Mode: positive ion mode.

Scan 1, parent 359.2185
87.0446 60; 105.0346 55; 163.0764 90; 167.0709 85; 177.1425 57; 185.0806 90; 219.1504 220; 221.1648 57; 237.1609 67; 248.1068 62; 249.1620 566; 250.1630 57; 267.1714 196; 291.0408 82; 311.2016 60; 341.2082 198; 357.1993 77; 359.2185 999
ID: Precursor loses H2O to 341.2082. Ion formula probably C17H31N2O6+. Another ion of the same compound would help confirm this. Retention 2.4 min.

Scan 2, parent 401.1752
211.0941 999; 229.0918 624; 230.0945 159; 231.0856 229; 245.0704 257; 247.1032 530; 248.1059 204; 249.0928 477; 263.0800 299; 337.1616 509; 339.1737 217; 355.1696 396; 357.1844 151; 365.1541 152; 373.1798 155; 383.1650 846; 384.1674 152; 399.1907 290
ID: Precursor loses H2O to 383.1650, CO to 373.1798, CH2O2 to 355.1696, CH2O2 + H2O to 337.1616. Formula candidates: C18H29N2O6S+ (score 0.23, explains 85%). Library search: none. Retention 3.5 min.

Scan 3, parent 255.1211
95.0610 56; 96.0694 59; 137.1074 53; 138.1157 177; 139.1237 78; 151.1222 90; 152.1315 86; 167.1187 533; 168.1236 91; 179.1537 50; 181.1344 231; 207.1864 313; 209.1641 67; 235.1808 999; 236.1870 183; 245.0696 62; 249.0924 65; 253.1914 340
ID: Ion formula probably C13H19O5+. A better scan would help confirm this. Much of the strong signal is not assigned to this ion. Retention 3.5 min.

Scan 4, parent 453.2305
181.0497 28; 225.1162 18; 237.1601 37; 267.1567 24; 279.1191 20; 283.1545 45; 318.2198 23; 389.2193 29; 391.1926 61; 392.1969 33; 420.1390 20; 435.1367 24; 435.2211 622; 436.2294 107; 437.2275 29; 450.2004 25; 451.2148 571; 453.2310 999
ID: Precursor loses H2O to 435.2211. Formula candidates: C25H30FN4O3+ (score 0.19, explains 84%); C28H29N4O2+ (score 0.13, explains 81%). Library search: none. Retention 2.9 min.

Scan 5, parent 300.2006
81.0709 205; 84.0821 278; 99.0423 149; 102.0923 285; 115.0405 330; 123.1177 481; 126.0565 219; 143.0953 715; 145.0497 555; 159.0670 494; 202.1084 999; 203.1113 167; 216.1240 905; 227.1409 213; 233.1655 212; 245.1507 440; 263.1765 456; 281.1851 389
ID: Ion formula probably C15H27N2O4+. What was isolated is the M+1 isotope of that ion. Retention 2.8 min.

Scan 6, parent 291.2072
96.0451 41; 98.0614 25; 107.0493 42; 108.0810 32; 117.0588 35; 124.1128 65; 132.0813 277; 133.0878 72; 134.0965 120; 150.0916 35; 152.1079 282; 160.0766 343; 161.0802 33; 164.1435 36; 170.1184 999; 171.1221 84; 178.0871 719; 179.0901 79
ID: Ion formula probably C17H27N2O2+. A better scan would help confirm this. Retention 3.6 min.

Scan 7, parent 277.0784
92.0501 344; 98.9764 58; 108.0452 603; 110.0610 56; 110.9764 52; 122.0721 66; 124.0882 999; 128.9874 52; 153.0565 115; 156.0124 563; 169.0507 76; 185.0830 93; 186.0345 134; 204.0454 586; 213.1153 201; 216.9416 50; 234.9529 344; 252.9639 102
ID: Main product ions: 156.0124 C6H6NO2S+, 124.0882 C6H10N3+, 108.0452 C6H6NO+, 92.0501 C6H6N+. Likely formula C12H12N4O2S ([M+H]+, ion C12H13N4O2S+). Class: Benzene and substituted derivatives. Retention 2.5 min.

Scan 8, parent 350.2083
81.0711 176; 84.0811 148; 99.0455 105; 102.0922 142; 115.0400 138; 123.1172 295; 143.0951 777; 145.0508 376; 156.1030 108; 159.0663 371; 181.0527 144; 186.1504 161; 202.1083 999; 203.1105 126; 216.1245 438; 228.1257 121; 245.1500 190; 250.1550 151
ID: By mass alone: 84.0811 C5H10N+, 81.0711 C6H9+. Formula candidates: C16H33NO5P+ (score 0.35, explains 92%); C18H28N3O4+ (score 0.18, explains 96%). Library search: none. Retention 3.2 min.

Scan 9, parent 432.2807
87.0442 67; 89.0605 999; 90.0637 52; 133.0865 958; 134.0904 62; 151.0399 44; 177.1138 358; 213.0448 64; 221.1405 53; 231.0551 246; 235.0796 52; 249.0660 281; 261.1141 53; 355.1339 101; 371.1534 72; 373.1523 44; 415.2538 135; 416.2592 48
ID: Precursor loses NH3 to 415.2538. Main product ions: 415.2538 C18H39O10+, 177.1138 C8H17O4+, 133.0865 C6H13O3+, 89.0605 C4H9O2+. [M+NH4]+ of C18H38O10, probably Nonaethylene glycol, OCCOCCOCCOCCOCCOCCOCCOCCOCCO. Class: Organooxygen compounds. Retention 3.0 min.
Chance of each structure for C18H38O10 [M+NH4]+: 86% Nonaethylene glycol, OCCOCCOCCOCCOCCOCCOCCOCCOCCO; 14% none of these

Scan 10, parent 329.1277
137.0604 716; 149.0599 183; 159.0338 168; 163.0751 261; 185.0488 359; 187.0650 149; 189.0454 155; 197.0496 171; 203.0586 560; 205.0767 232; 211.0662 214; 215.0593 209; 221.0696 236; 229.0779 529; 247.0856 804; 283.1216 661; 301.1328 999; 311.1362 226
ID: Likely metal adduct ion. A better scan would help confirm this. Retention 3.4 min.

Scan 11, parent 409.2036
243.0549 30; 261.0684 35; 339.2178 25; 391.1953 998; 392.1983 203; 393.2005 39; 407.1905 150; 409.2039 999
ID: Precursor loses H2O to 391.1953. Formula candidates: C23H26FN4O2+ (score 0.80, explains 80%). Top candidate: [M+H]+ of C23H25FN4O2. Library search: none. Retention 2.7 min.

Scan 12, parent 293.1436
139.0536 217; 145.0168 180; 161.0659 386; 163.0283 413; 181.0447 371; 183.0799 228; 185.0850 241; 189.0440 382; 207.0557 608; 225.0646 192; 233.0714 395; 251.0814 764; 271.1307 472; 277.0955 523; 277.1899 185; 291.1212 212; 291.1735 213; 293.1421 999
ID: Probably not a sample metabolite as such: calcium adduct ion, CaC15H25O3+. Retention 3.3 min.

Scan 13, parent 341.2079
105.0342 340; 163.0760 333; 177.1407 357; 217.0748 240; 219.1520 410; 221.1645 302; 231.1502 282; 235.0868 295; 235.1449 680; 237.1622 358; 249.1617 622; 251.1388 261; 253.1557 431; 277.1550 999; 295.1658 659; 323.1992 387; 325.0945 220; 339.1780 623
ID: Precursor loses H2O to 323.1992, C2H6O to 295.1658. Formula candidates: C17H29N2O5+ (score 0.63, explains 78%); C15H34O6P+ (score 0.37, explains 78%). Top candidate: [M+H]+ of C17H28N2O5. Assuming C17H29N2O5+: fragments: 277.1550 C15H21N2O3+, 235.1449 C13H19N2O2+. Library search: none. Retention 3.0 min.

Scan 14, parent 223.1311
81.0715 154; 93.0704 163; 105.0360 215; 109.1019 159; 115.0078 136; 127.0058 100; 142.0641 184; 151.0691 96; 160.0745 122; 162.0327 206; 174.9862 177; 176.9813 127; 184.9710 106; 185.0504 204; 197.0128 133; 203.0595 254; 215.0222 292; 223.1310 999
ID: Ion formula probably C13H19O3+. A better scan would help confirm this. Much of the strong signal is not assigned to this ion. Retention 3.3 min.

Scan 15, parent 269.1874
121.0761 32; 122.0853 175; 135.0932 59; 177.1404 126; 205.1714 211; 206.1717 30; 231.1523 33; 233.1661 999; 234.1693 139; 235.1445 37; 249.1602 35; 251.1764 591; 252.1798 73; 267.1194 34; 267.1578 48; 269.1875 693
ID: Precursor loses H2O to 251.1764, 2 H2O to 233.1661, CH2O2 + H2O to 205.1714. Assigned ions: 251.1764 C14H23N2O2+, 233.1661 C14H21N2O+, 205.1714 C13H21N2+, 177.1404 C11H17N2+. Ion formula probably C14H25N2O3+. Retention 2.7 min.

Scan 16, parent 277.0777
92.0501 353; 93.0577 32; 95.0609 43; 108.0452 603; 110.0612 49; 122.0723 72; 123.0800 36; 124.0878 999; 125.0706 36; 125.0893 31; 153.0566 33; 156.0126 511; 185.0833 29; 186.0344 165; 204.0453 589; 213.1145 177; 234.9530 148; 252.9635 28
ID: Likely formula C12H12N4O2S ([M+H]+, ion C12H13N4O2S+). Class: Benzene and substituted derivatives. Retention 2.5 min.

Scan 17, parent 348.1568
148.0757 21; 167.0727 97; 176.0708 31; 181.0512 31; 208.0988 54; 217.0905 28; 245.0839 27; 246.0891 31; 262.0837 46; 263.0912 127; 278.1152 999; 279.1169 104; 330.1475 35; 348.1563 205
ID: Ion formula probably C17H22N3O5+. Retention 2.9 min.

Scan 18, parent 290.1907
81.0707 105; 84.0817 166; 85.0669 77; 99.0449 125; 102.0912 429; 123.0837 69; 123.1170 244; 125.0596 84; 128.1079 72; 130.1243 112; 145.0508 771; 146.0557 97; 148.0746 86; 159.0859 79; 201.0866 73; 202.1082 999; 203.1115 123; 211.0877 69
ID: By mass alone: 84.0817 C5H10N+, 81.0707 C6H9+. Possible markers: 84.0817 (lysine or pipecolate immonium). No confident formula. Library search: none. Retention 2.9 min.

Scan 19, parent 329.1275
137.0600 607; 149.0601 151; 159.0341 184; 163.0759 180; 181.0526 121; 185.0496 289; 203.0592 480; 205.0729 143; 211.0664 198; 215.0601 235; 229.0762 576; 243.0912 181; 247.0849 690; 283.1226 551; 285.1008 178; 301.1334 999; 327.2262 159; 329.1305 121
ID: Likely metal adduct ion. A better scan would help confirm this. Retention 3.4 min.

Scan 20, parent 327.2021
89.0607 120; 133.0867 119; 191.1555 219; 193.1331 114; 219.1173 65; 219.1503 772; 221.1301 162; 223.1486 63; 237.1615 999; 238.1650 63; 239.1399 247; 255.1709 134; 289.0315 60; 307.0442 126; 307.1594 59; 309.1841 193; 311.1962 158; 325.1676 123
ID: Assigned ions: 133.0867 C6H13O3+, 89.0607 C4H9O2+. Ion formula probably C14H31O8+. Much of the strong signal is not assigned to this ion. Retention 2.6 min.

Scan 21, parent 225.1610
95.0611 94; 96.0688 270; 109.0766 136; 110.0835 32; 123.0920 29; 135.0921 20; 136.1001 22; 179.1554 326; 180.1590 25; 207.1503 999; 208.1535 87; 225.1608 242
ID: Precursor loses H2O to 207.1503, CH2O2 to 179.1554. Assigned ions: 207.1503 C12H19N2O+, 179.1554 C11H19N2+, 109.0766 C6H9N2+, 95.0611 C5H7N2+. [M+H]+ of C12H20N2O2; best candidate, uncertain: 8-(1-methylimidazol-2-yl)octanoic acid, Cn1ccnc1CCCCCCCC(=O)O. Class: Fatty Acyls. Retention 2.7 min.
Chance of each structure for C12H20N2O2 [M+H]+: 50% 8-(1-methylimidazol-2-yl)octanoic acid, Cn1ccnc1CCCCCCCC(=O)O; 50% none of these

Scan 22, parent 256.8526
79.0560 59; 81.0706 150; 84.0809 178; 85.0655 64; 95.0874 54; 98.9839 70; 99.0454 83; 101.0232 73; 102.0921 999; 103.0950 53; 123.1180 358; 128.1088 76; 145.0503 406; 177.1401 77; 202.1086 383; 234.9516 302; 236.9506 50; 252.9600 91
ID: No confident formula. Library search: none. Retention 2.7 min.

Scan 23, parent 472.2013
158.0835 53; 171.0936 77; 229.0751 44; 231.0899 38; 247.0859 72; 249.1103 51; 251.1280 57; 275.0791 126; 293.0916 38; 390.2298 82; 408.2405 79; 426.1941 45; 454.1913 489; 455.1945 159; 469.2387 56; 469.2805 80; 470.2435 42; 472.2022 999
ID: Precursor loses H2O to 454.1913. Formula candidates: C25H31ClN3O4+ (score 0.16, explains 74%). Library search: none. Retention 3.2 min.

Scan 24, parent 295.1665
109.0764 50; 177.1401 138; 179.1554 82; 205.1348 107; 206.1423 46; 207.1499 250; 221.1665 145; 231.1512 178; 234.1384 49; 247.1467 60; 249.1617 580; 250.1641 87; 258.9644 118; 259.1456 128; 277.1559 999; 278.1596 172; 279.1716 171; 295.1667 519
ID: Precursor loses H2O to 277.1559, CH2O2 to 249.1617, CH2O2 + H2O to 231.1512, C2H2O3 to 221.1665. Main product ions: 277.1559 C15H21N2O3+, 249.1617 C14H21N2O2+, 231.1512 C14H19N2O+, 207.1499 C12H19N2O+. Likely formula C15H22N2O4 ([M+H]+, ion C15H23N2O4+). Retention 2.7 min.
Chance of each structure for C15H22N2O4 [M+H]+: 11% O=C1CCCN2CCCC(O)(C2=O)C2CCCC(=O)N2C1; 8% O=C1CCCN2CCCC(O)(CN3C(=O)CCCC13)C2=O; 4% O=C1N2CCCCC2C2(O)CC1(O)C1CCCCN1C2=O (in silico); 77% none of these

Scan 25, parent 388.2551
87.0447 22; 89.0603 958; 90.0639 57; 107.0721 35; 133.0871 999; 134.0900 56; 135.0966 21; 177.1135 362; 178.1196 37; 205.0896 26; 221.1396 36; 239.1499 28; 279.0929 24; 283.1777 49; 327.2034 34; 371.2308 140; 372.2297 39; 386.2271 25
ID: Precursor loses NH3 to 371.2308. Peaks explained: 177.1135 C8H17O4+, 133.0871 C6H13O3+, 89.0603 C4H9O2+. [M+NH4]+ of C16H34O9, probably Octaethylene glycol, OCCOCCOCCOCCOCCOCCOCCOCCO. Class: Organooxygen compounds. Retention 2.8 min.
Chance of each structure for C16H34O9 [M+NH4]+: 87% Octaethylene glycol, OCCOCCOCCOCCOCCOCCOCCOCCO; 13% none of these

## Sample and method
Species: Homo sapiens
Mass spectrometer: impact
Method: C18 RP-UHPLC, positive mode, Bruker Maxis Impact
Material: Urine
Study: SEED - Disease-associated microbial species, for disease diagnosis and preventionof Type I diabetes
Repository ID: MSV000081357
